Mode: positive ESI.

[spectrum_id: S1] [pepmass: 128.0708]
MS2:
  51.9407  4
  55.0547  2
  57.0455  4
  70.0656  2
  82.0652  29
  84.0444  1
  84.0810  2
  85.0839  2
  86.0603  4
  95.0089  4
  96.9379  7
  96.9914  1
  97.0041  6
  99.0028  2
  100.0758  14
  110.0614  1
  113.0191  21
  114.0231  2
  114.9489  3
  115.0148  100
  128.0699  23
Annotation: Composition C6H10NO2+; not identified further. A better scan would help confirm this. Some main peaks are unassigned, so the spectrum may be mixed. RT = 11.2 min CE 32.

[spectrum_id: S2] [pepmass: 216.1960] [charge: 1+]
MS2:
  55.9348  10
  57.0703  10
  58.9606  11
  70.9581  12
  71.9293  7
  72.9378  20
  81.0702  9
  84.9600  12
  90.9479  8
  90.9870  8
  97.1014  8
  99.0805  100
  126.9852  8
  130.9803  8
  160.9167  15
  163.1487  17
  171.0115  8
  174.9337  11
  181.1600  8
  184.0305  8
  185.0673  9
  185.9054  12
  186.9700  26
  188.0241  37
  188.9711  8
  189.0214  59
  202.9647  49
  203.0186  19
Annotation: Tentative composition C12H26NO2+. Some main peaks are unassigned, so the spectrum may be mixed. The spectrum may be mixed. RT = 11.2 min CE 32.

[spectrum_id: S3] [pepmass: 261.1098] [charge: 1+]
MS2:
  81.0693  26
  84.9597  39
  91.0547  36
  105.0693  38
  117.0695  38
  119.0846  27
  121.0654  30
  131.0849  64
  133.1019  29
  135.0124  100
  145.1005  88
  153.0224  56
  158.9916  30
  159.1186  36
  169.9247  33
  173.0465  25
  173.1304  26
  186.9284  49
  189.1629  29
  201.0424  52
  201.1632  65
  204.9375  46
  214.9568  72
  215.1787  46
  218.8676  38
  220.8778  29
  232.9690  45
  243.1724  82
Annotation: Low-mass fragments fit 121.0654 C8H9O+, 117.0695 C9H9+, 91.0547 C7H7+. No confident formula. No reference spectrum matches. RT = 11.2 min CE 32.

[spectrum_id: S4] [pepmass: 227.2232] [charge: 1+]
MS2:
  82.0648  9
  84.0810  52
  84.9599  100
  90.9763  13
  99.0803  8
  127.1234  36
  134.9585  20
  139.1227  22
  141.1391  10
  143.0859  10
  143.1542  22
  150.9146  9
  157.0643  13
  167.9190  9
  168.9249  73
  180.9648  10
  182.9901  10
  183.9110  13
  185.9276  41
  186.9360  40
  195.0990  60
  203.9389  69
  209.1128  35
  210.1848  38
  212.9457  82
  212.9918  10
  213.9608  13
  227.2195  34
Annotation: Tentative composition C12H27N4+. This spectrum alone may not be enough to confirm it. Some main peaks are unassigned, so the spectrum may be mixed. The spectrum may be mixed. RT = 11.2 min CE 32.

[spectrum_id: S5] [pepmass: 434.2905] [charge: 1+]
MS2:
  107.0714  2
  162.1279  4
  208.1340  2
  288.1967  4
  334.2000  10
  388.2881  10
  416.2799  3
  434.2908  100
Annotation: Composition C25H40NO5+; not identified further. RT = 11.2 min CE 32.

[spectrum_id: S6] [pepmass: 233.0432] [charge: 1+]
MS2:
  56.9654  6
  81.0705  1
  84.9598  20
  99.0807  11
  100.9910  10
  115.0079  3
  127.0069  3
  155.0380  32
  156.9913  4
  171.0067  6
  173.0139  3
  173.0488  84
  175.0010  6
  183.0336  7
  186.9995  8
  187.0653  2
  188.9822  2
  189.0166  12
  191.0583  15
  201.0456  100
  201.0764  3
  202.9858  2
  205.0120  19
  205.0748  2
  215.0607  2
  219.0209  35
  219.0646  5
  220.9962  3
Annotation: No confident formula. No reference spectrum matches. The spectrum may be mixed. RT = 11.2 min CE 32.

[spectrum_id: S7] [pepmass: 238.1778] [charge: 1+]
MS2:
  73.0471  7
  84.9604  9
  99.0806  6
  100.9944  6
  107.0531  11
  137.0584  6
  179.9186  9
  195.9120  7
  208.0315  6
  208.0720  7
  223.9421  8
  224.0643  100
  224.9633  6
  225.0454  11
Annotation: Tentative composition C12H25NNaO2+. This ion alone may not settle the call. The spectrum may be mixed. RT = 11.2 min CE 32.

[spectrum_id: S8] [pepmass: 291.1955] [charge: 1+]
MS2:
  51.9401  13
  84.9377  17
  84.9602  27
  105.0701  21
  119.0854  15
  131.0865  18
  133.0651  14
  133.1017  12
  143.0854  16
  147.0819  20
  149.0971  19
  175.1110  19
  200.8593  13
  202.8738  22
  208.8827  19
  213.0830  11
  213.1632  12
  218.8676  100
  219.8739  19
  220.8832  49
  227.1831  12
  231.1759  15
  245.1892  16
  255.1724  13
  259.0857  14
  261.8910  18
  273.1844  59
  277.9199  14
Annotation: Tentative composition C18H27O3+. RT = 11.2 min CE 32.

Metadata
Source: Homo sapiens
Instrument: Thermo Q Exactive HF-X Orbitrap
Clinical group: low semen quality
Material: seminal plasma
Birth outcome: Not-live birth
Run details: seminal quality: LSQ; chromatography: Reversed phase; Acquity UPLC HSS T3 C18 (100 x 2.1mm, 1.8um)
Study: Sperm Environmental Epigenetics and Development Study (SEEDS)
